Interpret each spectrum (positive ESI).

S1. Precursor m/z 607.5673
[57.0707, 34%] (C4H9+)|[58.0659, 8%]|[59.0614, 6%]|[64.9780, 8%]|[69.0709, 7%] (C5H9+)|[71.0862, 33%] (C5H11+)|[81.0708, 12%] (C6H9+)|[85.1019, 13%] (C6H13+)|[91.9297, 57%]|[95.0862, 28%] (C7H11+)|[99.9950, 6%]|[109.1018, 12%] (C8H13+)|[269.8737, 6%]|[298.1343, 6%]|[304.8521, 6%]|[607.5680, 100%] (C39H75O4+ (precursor))
Interpretation: Best ion formula, uncertain: C39H75O4+. A better scan would help confirm this. Elutes at 17.7 min.

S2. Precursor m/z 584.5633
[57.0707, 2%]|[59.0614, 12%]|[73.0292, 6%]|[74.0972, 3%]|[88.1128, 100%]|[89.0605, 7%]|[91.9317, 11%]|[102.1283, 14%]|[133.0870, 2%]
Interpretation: Small ions: 102.1283 C6H16N+, 89.0605 C4H9O2+, 88.1128 C5H14N+, 73.0292 C3H5O2+. Ranked ion formulas (unconfirmed): C36H74NO4+ (score 0.63, explains 60%). Elutes at 17.7 min.

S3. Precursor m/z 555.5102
[59.0613, 100%] (C2H7N2+)|[64.9782, 12%]|[73.0292, 4%] (C3H5O2+)|[88.1127, 14%] (C5H14N+)|[89.0606, 4%]|[91.9305, 4%]|[102.1284, 3%]|[104.9930, 2%]|[133.0862, 2%]
Interpretation: Best ion formula, uncertain: C33H67N2O4+. This ion alone may not settle the call. Elutes at 17.7 min.

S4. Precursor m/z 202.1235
[145.0893, 1%]|[173.0840, 2%]|[174.0918, 43%] (C11H12NO+)|[175.0953, 4%]|[202.1232, 100%] (C13H16NO+ (precursor))
Interpretation: Tentatively 6-ethoxy-2,4-dimethylquinoline, CCOc1ccc2nc(C)cc(C)c2c1 (C13H15NO, [M+H]+). Elutes at 17.8 min.
Structure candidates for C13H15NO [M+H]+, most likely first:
- 6-ethoxy-2,4-dimethylquinoline, CCOc1ccc2nc(C)cc(C)c2c1: 0.67
- something else: 0.33

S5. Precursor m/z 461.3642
[57.0708, 72%] (C4H9+)|[59.0613, 88%]|[71.0864, 92%] (C5H11+)|[72.0897, 5%]|[85.1020, 100%] (C6H13+)|[88.1127, 10%]|[91.9299, 7%]|[102.1289, 5%]|[106.1200, 6%]|[149.0237, 87%] (C8H5O3+)|[240.9668, 6%]|[323.3162, 7%]
Interpretation: [M+H]+ of C29H48O4; a weak lead is CC(C)CCCCCCCCOC(=O)c1ccccc1C(=O)OCCCCCCCC(C)C or something close to it. Elutes at 17.8 min.
Structure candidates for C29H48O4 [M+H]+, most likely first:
- CC(C)CCCCCCCCOC(=O)c1ccccc1C(=O)OCCCCCCCC(C)C: 0.08
- 1-O-decyl 2-O-undecyl benzene-1,2-dicarboxylate, CCCCCCCCCCCOC(=O)c1ccccc1C(=O)OCCCCCCCCCC: 0.08
- CC(C)CCCCCCCCCCOC(=O)c1ccccc1C(=O)OCCCCCC(C)C: 0.05
- 1-O-decyl 2-O-(9-methyldecyl) benzene-1,2-dicarboxylate, CCCCCCCCCCOC(=O)c1ccccc1C(=O)OCCCCCCCCC(C)C: 0.04
- 2-O-(8-methylnonyl) 1-O-undecyl benzene-1,2-dicarboxylate, CCCCCCCCCCCOC(=O)c1ccccc1C(=O)OCCCCCCCC(C)C: 0.03
- something else: 0.72

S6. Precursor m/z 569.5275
[59.0613, 100%] (C2H7N2+)|[64.9780, 2%]|[71.0865, 2%]|[73.0291, 2%]|[74.0971, 3%]|[88.1129, 33%] (C5H14N+)|[89.0604, 4%]|[91.9297, 11%]|[91.9350, 3%]|[102.1285, 3%]|[133.0872, 2%]
Interpretation: Best ion formula, uncertain: C34H69N2O4+. This ion alone may not settle the call. Elutes at 17.8 min.

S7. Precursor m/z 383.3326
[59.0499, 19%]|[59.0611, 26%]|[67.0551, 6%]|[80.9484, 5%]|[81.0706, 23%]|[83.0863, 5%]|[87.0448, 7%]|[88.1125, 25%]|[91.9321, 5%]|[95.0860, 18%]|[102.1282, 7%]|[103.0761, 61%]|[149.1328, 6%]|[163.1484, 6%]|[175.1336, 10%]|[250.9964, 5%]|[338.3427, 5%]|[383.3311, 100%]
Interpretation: Small ions: 102.1282 C6H16N+, 95.0860 C7H11+, 88.1125 C5H14N+, 87.0448 C4H7O2+, 83.0863 C6H11+, 81.0706 C6H9+, 67.0551 C5H7+, 59.0611 C2H7N2+, 59.0499 C3H7O+. Elutes at 17.9 min.

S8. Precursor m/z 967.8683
[71.0863, 5%] (C5H11+)|[81.0709, 7%] (C6H9+)|[83.0860, 7%] (C6H11+)|[88.1128, 37%] (C5H14N+)|[90.9772, 9%]|[91.9308, 8%]|[731.8456, 5%] (C52H107+)|[790.9213, 6%]|[967.8666, 100%] (C58H115N2O8+ (precursor))
Interpretation: A weak lead: HexCer 52:2;O2, C58H111NO8, [M+NH4]+. A better scan would help confirm this. Elutes at 17.9 min.

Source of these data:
Organism or sample type: Homo sapiens
Acquired on: Q-Exactive
Study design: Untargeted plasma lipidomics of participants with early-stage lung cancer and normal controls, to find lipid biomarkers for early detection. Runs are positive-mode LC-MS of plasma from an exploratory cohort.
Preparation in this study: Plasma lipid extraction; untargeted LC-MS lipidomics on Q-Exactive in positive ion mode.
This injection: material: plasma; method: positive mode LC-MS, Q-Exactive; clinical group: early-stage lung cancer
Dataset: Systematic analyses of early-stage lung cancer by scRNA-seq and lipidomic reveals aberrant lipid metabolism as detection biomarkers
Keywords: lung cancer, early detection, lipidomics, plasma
